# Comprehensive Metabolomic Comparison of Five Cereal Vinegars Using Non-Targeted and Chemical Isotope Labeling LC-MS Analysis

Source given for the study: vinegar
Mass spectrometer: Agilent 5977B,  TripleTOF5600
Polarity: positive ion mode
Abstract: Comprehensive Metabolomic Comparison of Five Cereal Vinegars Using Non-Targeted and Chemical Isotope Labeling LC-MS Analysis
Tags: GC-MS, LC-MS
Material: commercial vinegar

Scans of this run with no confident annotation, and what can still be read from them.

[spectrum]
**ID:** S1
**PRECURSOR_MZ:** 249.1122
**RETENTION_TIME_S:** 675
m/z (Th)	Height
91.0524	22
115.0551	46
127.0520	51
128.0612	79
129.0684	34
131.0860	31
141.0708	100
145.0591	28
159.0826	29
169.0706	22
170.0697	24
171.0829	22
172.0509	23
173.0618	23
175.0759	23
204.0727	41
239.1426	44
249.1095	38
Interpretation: Best ion formula, uncertain: C14H17O4+. This ion alone may not settle the call.

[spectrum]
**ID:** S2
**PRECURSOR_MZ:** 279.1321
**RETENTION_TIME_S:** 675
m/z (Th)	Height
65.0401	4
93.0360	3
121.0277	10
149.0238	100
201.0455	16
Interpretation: Best ion formula, uncertain: C14H19N2O4+. Confidence 0.61.
Fragment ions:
  121.0277: C7H5O2+
  149.0238: C8H5O3+

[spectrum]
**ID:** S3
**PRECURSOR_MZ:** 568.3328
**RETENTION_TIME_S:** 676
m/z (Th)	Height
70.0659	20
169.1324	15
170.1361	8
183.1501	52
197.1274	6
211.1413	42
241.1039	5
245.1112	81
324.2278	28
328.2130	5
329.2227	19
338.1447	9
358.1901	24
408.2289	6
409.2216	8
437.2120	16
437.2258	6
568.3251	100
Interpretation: Low-mass fragments fit 70.0659 C4H8N+. Commonly read as 70.0659 (proline immonium), though other structures fit.
